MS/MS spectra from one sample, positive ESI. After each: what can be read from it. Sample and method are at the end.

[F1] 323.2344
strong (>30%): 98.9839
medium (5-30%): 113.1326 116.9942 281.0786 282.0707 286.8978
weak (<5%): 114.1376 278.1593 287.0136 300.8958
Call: C16H36O4P+; most likely C16H35O4P as [M+H]+. No structure assigned. Class: Organic phosphoric acids and derivatives. This scan alone may not settle the call. (p = 0.90). tR 463 s.
Peak assignments: m/z 113.1326 C8H17+; m/z 98.9839 H4O4P+
Candidates for C16H35O4P [M+H]+, with the chance of each: Bis(2-ethylhexyl) phosphate, CCCCC(CC)COP(=O)(O)OCC(CC)CCCC: 0.31; not listed: 0.69

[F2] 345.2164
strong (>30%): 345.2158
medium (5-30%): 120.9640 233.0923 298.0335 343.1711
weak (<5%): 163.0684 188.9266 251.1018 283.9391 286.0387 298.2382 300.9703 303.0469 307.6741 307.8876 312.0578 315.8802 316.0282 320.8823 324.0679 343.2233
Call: Likely Bis(2-ethylhexyl) phosphate, CCCCC(CC)COP(=O)(O)OCC(CC)CCCC (C16H35O4P, [M+Na]+). tR 464 s.

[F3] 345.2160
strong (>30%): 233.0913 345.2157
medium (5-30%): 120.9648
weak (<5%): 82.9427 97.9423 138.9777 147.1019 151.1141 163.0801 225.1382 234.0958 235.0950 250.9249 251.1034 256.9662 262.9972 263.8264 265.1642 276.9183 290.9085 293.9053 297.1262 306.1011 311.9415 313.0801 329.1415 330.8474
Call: [M+Na]+ of C16H35O4P; best candidate, uncertain: Bis(2-ethylhexyl) phosphate, CCCCC(CC)COP(=O)(O)OCC(CC)CCCC. tR 466 s.

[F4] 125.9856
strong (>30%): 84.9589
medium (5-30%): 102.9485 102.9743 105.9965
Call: Likely inorganic or metal-containing ion. This scan alone may not settle the call. (p = 0.68). tR 467 s.

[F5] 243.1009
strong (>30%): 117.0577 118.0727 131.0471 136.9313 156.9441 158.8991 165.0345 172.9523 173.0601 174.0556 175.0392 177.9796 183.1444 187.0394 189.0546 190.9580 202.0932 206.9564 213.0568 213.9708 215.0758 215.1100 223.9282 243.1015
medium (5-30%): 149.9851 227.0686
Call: Ion formula probably C15H15O3+. Some main peaks are unassigned, so the spectrum may be mixed. tR 472 s.

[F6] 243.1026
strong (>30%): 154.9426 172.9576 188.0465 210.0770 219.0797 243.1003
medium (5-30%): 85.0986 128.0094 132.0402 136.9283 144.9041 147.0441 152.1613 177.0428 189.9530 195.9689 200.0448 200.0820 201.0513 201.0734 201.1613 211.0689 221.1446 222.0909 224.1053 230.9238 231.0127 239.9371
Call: Ion formula C15H15O3+; adduct and structure open. This scan alone may not settle the call. Some main peaks are unassigned, so the spectrum may be mixed. tR 474 s.

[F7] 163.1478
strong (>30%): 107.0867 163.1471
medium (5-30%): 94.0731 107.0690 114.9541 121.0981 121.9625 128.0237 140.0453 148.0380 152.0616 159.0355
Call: Ion formula probably C12H19+. tR 482 s.

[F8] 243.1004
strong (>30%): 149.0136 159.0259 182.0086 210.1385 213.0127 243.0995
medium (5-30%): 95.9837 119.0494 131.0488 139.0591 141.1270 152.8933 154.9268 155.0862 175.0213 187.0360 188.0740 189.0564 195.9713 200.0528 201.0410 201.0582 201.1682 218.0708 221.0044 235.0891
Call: Ion formula C15H15O3+; adduct and structure open. This scan alone may not settle the call. tR 483 s.

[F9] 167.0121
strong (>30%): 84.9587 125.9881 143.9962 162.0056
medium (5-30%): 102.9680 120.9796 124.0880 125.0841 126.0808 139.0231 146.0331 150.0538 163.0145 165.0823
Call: Likely inorganic or metal-containing ion. (p = 0.80). tR 487 s.

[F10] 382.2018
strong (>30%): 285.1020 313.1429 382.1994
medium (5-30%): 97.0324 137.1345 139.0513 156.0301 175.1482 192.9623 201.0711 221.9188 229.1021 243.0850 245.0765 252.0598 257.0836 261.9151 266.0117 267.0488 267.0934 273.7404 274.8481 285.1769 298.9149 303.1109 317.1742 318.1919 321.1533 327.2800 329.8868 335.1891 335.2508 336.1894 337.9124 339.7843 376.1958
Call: Ion formula probably C23H28NO4+. tR 491 s.

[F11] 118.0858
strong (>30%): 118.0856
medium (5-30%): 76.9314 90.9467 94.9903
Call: Ion formula probably C5H12NO2+. tR 495 s.

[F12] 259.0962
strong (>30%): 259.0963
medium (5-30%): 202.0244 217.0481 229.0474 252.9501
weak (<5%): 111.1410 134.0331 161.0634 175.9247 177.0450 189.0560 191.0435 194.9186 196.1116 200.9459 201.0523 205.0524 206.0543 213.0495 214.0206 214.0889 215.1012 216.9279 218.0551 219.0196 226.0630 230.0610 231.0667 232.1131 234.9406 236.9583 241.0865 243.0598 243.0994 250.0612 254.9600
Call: Ion formula C15H15O4+; adduct and structure open. tR 495 s.

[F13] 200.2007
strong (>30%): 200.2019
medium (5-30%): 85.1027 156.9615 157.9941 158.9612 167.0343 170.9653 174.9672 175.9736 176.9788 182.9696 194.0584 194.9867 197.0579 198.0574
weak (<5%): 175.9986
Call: Ion formula probably C12H26NO+. This scan alone may not settle the call. tR 496 s.

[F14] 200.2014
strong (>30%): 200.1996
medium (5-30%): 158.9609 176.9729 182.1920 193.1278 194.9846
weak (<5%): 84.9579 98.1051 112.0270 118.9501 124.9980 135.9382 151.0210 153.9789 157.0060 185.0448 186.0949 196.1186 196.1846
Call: Ion formula probably C12H26NO+. This scan alone may not settle the call. tR 497 s.

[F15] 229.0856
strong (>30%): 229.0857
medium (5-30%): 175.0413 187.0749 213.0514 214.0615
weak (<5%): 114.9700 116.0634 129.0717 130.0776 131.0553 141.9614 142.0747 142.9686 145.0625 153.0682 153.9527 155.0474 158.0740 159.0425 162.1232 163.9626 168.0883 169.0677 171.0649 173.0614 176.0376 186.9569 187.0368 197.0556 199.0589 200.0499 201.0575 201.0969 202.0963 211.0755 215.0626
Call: Ion formula C14H13O3+; adduct and structure open. This scan alone may not settle the call. tR 497 s.

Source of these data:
Source: Citrus sinensis
Acquired on: maXis 4G
Preparation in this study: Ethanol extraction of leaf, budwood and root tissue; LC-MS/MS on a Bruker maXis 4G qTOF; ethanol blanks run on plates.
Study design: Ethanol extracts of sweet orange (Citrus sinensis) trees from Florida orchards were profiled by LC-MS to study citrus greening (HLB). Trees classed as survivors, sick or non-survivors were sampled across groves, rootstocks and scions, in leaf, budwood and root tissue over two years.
Health: Sick
Extract: ethanol
Strain: Valencia scion
Genotype: rootstock Swingle
Disease rating: 5
Material: Leaf
Setting: orchard grove
Project: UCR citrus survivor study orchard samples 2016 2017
